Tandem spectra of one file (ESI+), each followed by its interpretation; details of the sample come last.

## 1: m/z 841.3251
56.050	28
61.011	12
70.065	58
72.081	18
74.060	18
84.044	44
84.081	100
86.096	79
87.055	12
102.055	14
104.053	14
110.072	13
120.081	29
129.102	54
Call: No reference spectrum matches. Formula: undetermined. Fragments with one fitting formula: 110.072 C5H8N3+, 102.055 C4H8NO2+, 87.055 C3H7N2O+, 86.096 C5H12N+, 84.081 C5H10N+, 84.044 C4H6NO+, 74.060 C3H8NO+, 72.081 C4H10N+, 70.065 C4H8N+, 56.050 C3H6N+. Commonly read as 86.096 (leucine or isoleucine immonium), 84.081 (lysine or pipecolate immonium), 84.044 (glutamate or glutamine fragment), though other structures fit. Elutes at 5.7 min.

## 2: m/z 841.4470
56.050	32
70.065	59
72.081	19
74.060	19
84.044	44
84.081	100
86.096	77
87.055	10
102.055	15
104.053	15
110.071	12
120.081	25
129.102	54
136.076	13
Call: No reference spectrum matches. Formula: undetermined. Fragments with one fitting formula: 136.076 C8H10NO+, 110.071 C5H8N3+, 102.055 C4H8NO2+, 87.055 C3H7N2O+, 86.096 C5H12N+, 84.081 C5H10N+, 84.044 C4H6NO+, 74.060 C3H8NO+, 72.081 C4H10N+, 70.065 C4H8N+, 56.050 C3H6N+. Commonly read as 86.096 (leucine or isoleucine immonium), 84.081 (lysine or pipecolate immonium), 84.044 (glutamate or glutamine fragment), though other structures fit. Elutes at 5.7 min.

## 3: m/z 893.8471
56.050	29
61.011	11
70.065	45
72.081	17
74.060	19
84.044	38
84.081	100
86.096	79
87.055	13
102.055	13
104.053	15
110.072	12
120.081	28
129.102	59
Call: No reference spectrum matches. Formula: undetermined. Fragments with one fitting formula: 110.072 C5H8N3+, 102.055 C4H8NO2+, 87.055 C3H7N2O+, 86.096 C5H12N+, 84.081 C5H10N+, 84.044 C4H6NO+, 74.060 C3H8NO+, 72.081 C4H10N+, 70.065 C4H8N+, 56.050 C3H6N+. Commonly read as 86.096 (leucine or isoleucine immonium), 84.081 (lysine or pipecolate immonium), 84.044 (glutamate or glutamine fragment), though other structures fit. Elutes at 5.7 min.

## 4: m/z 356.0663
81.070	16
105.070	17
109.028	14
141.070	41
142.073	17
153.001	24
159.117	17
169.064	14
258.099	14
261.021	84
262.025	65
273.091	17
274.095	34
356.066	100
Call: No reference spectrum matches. Formula: undetermined. Fragments with one fitting formula: 141.070 C11H9+, 109.028 C6H5O2+, 105.070 C8H9+, 81.070 C6H9+. Elutes at 5.7 min.

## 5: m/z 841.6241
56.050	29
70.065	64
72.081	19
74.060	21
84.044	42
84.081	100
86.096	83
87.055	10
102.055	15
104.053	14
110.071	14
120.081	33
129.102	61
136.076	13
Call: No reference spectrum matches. Formula: undetermined. Fragments with one fitting formula: 136.076 C8H10NO+, 110.071 C5H8N3+, 102.055 C4H8NO2+, 87.055 C3H7N2O+, 86.096 C5H12N+, 84.081 C5H10N+, 84.044 C4H6NO+, 74.060 C3H8NO+, 72.081 C4H10N+, 70.065 C4H8N+, 56.050 C3H6N+. Commonly read as 86.096 (leucine or isoleucine immonium), 84.081 (lysine or pipecolate immonium), 84.044 (glutamate or glutamine fragment), though other structures fit. Elutes at 5.7 min.

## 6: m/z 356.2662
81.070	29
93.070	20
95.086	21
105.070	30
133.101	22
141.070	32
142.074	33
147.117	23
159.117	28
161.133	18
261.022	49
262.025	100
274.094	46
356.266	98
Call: Ion formula probably C24H35O2+. What was isolated is the M+1 isotope of that ion. Estimated probability 0.84. Elutes at 5.7 min.

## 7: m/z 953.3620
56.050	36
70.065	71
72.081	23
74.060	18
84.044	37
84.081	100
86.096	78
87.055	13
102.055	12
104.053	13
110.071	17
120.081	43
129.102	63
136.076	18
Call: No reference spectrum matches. Formula: undetermined. Fragments with one fitting formula: 136.076 C8H10NO+, 110.071 C5H8N3+, 102.055 C4H8NO2+, 87.055 C3H7N2O+, 86.096 C5H12N+, 84.081 C5H10N+, 84.044 C4H6NO+, 74.060 C3H8NO+, 72.081 C4H10N+, 70.065 C4H8N+, 56.050 C3H6N+. Commonly read as 136.076 (tyrosine immonium), 110.071 (histidine immonium), 86.096 (leucine or isoleucine immonium), though other structures fit. Elutes at 5.7 min.

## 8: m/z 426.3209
81.070	16 [C6H9+]
95.086	14 [C7H11+]
105.070	14 [C8H9+]
107.086	13 [C8H11+]
109.101	15 [C8H13+]
121.101	16 [C9H13+]
133.101	14 [C10H13+]
145.101	12 [C11H13+]
147.117	18 [C11H15+]
159.117	33 [C12H15+]
161.132	17 [C12H17+]
337.252	20 [C24H33O+ loss of H11NO4]
355.263	100 [C24H35O2+ loss of H9NO3]
373.274	66 [C24H37O3+ loss of 2 H2O + NH3]
Call: Likely Muricholic acid, CC(CCC(=O)O)C1CCC2C3C(O)C(O)C4CC(O)CCC4(C)C3CCC12C (C24H40O5, [M+NH4]+). Class: Steroids and steroid derivatives. Estimated probability 0.71. Elutes at 5.7 min.
Chance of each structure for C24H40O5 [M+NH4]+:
Muricholic acid, CC(CCC(=O)O)C1CCC2C3C(O)C(O)C4CC(O)CCC4(C)C3CCC12C, p=71%
CC(CCC(=O)O)C1CCC2C3C(O)CC4CC(O)CCC4(C)C3C(O)CC12C, p=5%
not listed, p=24%

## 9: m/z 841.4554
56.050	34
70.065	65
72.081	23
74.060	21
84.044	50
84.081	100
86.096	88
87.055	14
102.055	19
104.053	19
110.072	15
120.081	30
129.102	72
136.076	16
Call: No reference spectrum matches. Formula: undetermined. Fragments with one fitting formula: 136.076 C8H10NO+, 110.072 C5H8N3+, 102.055 C4H8NO2+, 87.055 C3H7N2O+, 86.096 C5H12N+, 84.081 C5H10N+, 84.044 C4H6NO+, 74.060 C3H8NO+, 72.081 C4H10N+, 70.065 C4H8N+, 56.050 C3H6N+. Commonly read as 136.076 (tyrosine immonium), 86.096 (leucine or isoleucine immonium), 84.081 (lysine or pipecolate immonium), though other structures fit. Elutes at 5.7 min.

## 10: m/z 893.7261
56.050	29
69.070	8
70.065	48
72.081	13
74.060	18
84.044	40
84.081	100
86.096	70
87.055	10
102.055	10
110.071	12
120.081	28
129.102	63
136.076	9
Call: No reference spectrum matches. Formula: undetermined. Fragments with one fitting formula: 136.076 C8H10NO+, 110.071 C5H8N3+, 102.055 C4H8NO2+, 87.055 C3H7N2O+, 86.096 C5H12N+, 84.081 C5H10N+, 84.044 C4H6NO+, 74.060 C3H8NO+, 72.081 C4H10N+, 70.065 C4H8N+, 69.070 C5H9+, 56.050 C3H6N+. Commonly read as 86.096 (leucine or isoleucine immonium), 84.081 (lysine or pipecolate immonium), 84.044 (glutamate or glutamine fragment), though other structures fit. Elutes at 5.7 min.

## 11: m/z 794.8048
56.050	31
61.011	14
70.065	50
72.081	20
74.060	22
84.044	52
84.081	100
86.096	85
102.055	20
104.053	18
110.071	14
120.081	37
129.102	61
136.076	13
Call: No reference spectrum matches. Formula: undetermined. Fragments with one fitting formula: 136.076 C8H10NO+, 110.071 C5H8N3+, 102.055 C4H8NO2+, 86.096 C5H12N+, 84.081 C5H10N+, 84.044 C4H6NO+, 74.060 C3H8NO+, 72.081 C4H10N+, 70.065 C4H8N+, 56.050 C3H6N+. Commonly read as 86.096 (leucine or isoleucine immonium), 84.081 (lysine or pipecolate immonium), 84.044 (glutamate or glutamine fragment), though other structures fit. Elutes at 5.7 min.

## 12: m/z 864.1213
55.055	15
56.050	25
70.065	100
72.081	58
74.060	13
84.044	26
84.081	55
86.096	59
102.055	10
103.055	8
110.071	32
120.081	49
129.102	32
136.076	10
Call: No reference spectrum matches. Formula: undetermined. Fragments with one fitting formula: 136.076 C8H10NO+, 110.071 C5H8N3+, 103.055 C8H7+, 102.055 C4H8NO2+, 86.096 C5H12N+, 84.081 C5H10N+, 84.044 C4H6NO+, 74.060 C3H8NO+, 72.081 C4H10N+, 70.065 C4H8N+, 56.050 C3H6N+, 55.055 C4H7+. Commonly read as 110.071 (histidine immonium), 86.096 (leucine or isoleucine immonium), 84.081 (lysine or pipecolate immonium), though other structures fit. Elutes at 5.8 min.

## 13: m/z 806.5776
93.070	5 [C7H9+]
119.086	7 [C9H11+]
159.117	7 [C12H15+]
171.117	11 [C13H15+]
185.133	7 [C14H17+]
199.148	8 [C15H19+]
213.163	8 [C16H21+]
281.225	8
305.225	5
323.237	11 [C23H31O+]
341.247	100 [C23H33O2+]
359.257	64 [C23H35O3+]
377.268	22 [C23H37O4+]
412.306	30 [C23H42NO5+]
Call: Ion formula probably C46H80NO10+. This ion alone may not settle the call. Estimated probability 0.58. Elutes at 5.8 min.

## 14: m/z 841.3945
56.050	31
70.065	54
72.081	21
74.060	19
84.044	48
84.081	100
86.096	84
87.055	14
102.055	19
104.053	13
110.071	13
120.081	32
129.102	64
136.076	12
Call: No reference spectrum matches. Formula: undetermined. Fragments with one fitting formula: 136.076 C8H10NO+, 110.071 C5H8N3+, 102.055 C4H8NO2+, 87.055 C3H7N2O+, 86.096 C5H12N+, 84.081 C5H10N+, 84.044 C4H6NO+, 74.060 C3H8NO+, 72.081 C4H10N+, 70.065 C4H8N+, 56.050 C3H6N+. Commonly read as 86.096 (leucine or isoleucine immonium), 84.081 (lysine or pipecolate immonium), 84.044 (glutamate or glutamine fragment), though other structures fit. Elutes at 5.8 min.

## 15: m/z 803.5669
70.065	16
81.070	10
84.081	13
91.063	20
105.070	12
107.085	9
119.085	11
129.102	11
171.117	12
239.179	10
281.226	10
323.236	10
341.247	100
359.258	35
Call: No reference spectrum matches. Formula: undetermined. Fragments with one fitting formula: 171.117 C13H15+, 119.085 C9H11+, 107.085 C8H11+, 105.070 C8H9+, 84.081 C5H10N+, 81.070 C6H9+, 70.065 C4H8N+. Commonly read as 70.065 (proline immonium), though other structures fit. Elutes at 5.8 min.

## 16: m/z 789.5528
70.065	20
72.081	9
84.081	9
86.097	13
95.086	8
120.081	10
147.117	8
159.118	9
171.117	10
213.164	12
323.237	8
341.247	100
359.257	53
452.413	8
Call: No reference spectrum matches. Formula: undetermined. Fragments with one fitting formula: 171.117 C13H15+, 147.117 C11H15+, 95.086 C7H11+, 86.097 C5H12N+, 84.081 C5H10N+, 72.081 C4H10N+, 70.065 C4H8N+. Commonly read as 70.065 (proline immonium), though other structures fit. Elutes at 5.8 min.

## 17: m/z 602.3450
60.081	13 [C3H10N+]
71.073	4
86.096	46 [C5H12N+]
104.107	65 [C5H14NO+]
114.862	2
125.000	28 [C2H6O4P+]
150.015	2
184.073	100 [C5H15NO4P+]
584.337	4
602.344	26 [precursor]
Call: Likely the lipid PC 22:4;O (C30H52NO9P, [M+H]+). Estimated probability 0.76. Elutes at 5.8 min.

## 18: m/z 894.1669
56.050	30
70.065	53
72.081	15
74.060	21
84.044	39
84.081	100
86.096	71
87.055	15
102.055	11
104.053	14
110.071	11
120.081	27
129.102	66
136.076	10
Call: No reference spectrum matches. Formula: undetermined. Fragments with one fitting formula: 136.076 C8H10NO+, 110.071 C5H8N3+, 102.055 C4H8NO2+, 87.055 C3H7N2O+, 86.096 C5H12N+, 84.081 C5H10N+, 84.044 C4H6NO+, 74.060 C3H8NO+, 72.081 C4H10N+, 70.065 C4H8N+, 56.050 C3H6N+. Commonly read as 86.096 (leucine or isoleucine immonium), 84.081 (lysine or pipecolate immonium), 84.044 (glutamate or glutamine fragment), though other structures fit. Elutes at 5.8 min.

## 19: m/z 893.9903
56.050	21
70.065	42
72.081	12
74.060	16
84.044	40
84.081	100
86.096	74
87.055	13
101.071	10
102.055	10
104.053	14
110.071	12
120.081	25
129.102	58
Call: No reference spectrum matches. Formula: undetermined. Fragments with one fitting formula: 110.071 C5H8N3+, 102.055 C4H8NO2+, 101.071 C4H9N2O+, 87.055 C3H7N2O+, 86.096 C5H12N+, 84.081 C5H10N+, 84.044 C4H6NO+, 74.060 C3H8NO+, 72.081 C4H10N+, 70.065 C4H8N+, 56.050 C3H6N+. Commonly read as 86.096 (leucine or isoleucine immonium), 84.081 (lysine or pipecolate immonium), 84.044 (glutamate or glutamine fragment), though other structures fit. Elutes at 5.8 min.

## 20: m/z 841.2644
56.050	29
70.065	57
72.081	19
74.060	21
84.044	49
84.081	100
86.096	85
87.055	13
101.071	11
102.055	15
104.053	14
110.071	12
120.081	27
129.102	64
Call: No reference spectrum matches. Formula: undetermined. Fragments with one fitting formula: 110.071 C5H8N3+, 102.055 C4H8NO2+, 101.071 C4H9N2O+, 87.055 C3H7N2O+, 86.096 C5H12N+, 84.081 C5H10N+, 84.044 C4H6NO+, 74.060 C3H8NO+, 72.081 C4H10N+, 70.065 C4H8N+, 56.050 C3H6N+. Commonly read as 86.096 (leucine or isoleucine immonium), 84.081 (lysine or pipecolate immonium), 84.044 (glutamate or glutamine fragment), though other structures fit. Elutes at 5.9 min.

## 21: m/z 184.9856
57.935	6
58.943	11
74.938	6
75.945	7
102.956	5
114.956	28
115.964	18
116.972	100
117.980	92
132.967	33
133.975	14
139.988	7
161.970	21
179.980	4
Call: Likely inorganic or metal-containing ion. Estimated probability 0.80. Elutes at 5.9 min.

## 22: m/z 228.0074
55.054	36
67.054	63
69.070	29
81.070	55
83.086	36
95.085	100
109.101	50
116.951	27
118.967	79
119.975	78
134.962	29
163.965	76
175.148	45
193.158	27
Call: Likely inorganic or metal-containing ion. A better scan would help confirm this. Estimated probability 0.78. Elutes at 5.9 min.

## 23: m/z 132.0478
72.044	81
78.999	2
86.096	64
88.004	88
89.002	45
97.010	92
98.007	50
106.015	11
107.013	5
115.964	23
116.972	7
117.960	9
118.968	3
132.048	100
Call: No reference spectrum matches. Formula: undetermined. Precursor loses H2O + NH3 to 97.010. Fragments with one fitting formula: 72.044 C3H6NO+. Elutes at 5.9 min.

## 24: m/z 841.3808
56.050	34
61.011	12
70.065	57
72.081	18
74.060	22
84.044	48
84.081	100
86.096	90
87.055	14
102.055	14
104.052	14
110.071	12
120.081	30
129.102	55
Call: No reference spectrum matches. Formula: undetermined. Fragments with one fitting formula: 110.071 C5H8N3+, 102.055 C4H8NO2+, 87.055 C3H7N2O+, 86.096 C5H12N+, 84.081 C5H10N+, 84.044 C4H6NO+, 74.060 C3H8NO+, 72.081 C4H10N+, 70.065 C4H8N+, 56.050 C3H6N+. Commonly read as 86.096 (leucine or isoleucine immonium), 84.081 (lysine or pipecolate immonium), 84.044 (glutamate or glutamine fragment), though other structures fit. Elutes at 5.9 min.

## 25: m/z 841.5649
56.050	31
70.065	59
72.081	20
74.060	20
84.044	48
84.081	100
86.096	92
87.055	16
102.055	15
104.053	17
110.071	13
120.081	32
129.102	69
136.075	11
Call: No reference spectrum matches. Formula: undetermined. Fragments with one fitting formula: 136.075 C8H10NO+, 110.071 C5H8N3+, 102.055 C4H8NO2+, 87.055 C3H7N2O+, 86.096 C5H12N+, 84.081 C5H10N+, 84.044 C4H6NO+, 74.060 C3H8NO+, 72.081 C4H10N+, 70.065 C4H8N+, 56.050 C3H6N+. Commonly read as 86.096 (leucine or isoleucine immonium), 84.081 (lysine or pipecolate immonium), 84.044 (glutamate or glutamine fragment), though other structures fit. Elutes at 5.9 min.

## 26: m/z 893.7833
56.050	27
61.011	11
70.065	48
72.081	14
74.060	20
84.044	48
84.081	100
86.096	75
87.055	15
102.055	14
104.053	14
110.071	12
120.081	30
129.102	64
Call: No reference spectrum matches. Formula: undetermined. Fragments with one fitting formula: 110.071 C5H8N3+, 102.055 C4H8NO2+, 87.055 C3H7N2O+, 86.096 C5H12N+, 84.081 C5H10N+, 84.044 C4H6NO+, 74.060 C3H8NO+, 72.081 C4H10N+, 70.065 C4H8N+, 56.050 C3H6N+. Commonly read as 86.096 (leucine or isoleucine immonium), 84.081 (lysine or pipecolate immonium), 84.044 (glutamate or glutamine fragment), though other structures fit. Elutes at 5.9 min.

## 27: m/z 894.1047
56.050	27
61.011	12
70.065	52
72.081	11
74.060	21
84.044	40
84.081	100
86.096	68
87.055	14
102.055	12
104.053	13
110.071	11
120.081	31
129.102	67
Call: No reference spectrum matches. Formula: undetermined. Fragments with one fitting formula: 110.071 C5H8N3+, 102.055 C4H8NO2+, 87.055 C3H7N2O+, 86.096 C5H12N+, 84.081 C5H10N+, 84.044 C4H6NO+, 74.060 C3H8NO+, 72.081 C4H10N+, 70.065 C4H8N+, 56.050 C3H6N+. Commonly read as 86.096 (leucine or isoleucine immonium), 84.081 (lysine or pipecolate immonium), 84.044 (glutamate or glutamine fragment), though other structures fit. Elutes at 5.9 min.

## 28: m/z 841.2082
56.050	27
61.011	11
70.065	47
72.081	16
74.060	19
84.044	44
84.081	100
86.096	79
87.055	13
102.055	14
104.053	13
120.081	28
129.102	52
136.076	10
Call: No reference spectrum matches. Formula: undetermined. Fragments with one fitting formula: 136.076 C8H10NO+, 102.055 C4H8NO2+, 87.055 C3H7N2O+, 86.096 C5H12N+, 84.081 C5H10N+, 84.044 C4H6NO+, 74.060 C3H8NO+, 72.081 C4H10N+, 70.065 C4H8N+, 56.050 C3H6N+. Commonly read as 86.096 (leucine or isoleucine immonium), 84.081 (lysine or pipecolate immonium), 84.044 (glutamate or glutamine fragment), though other structures fit. Elutes at 5.9 min.

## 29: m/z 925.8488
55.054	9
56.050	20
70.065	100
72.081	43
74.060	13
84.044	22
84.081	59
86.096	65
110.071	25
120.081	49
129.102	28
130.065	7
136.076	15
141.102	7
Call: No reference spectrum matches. Formula: undetermined. Fragments with one fitting formula: 136.076 C8H10NO+, 130.065 C9H8N+, 110.071 C5H8N3+, 86.096 C5H12N+, 84.081 C5H10N+, 84.044 C4H6NO+, 74.060 C3H8NO+, 72.081 C4H10N+, 70.065 C4H8N+, 56.050 C3H6N+, 55.054 C4H7+. Commonly read as 110.071 (histidine immonium), 86.096 (leucine or isoleucine immonium), 84.081 (lysine or pipecolate immonium), though other structures fit. Elutes at 5.9 min.

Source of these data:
Sample origin: Mus musculus
Acquired on: Q Exactive
Study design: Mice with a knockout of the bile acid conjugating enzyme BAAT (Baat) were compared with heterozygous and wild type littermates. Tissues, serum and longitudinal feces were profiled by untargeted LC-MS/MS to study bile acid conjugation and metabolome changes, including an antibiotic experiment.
This injection: material: liver; extract: 70% methanol
Study: BAAT knockout mouse metabolome
Keywords: Mouse, bile acid, BAAT
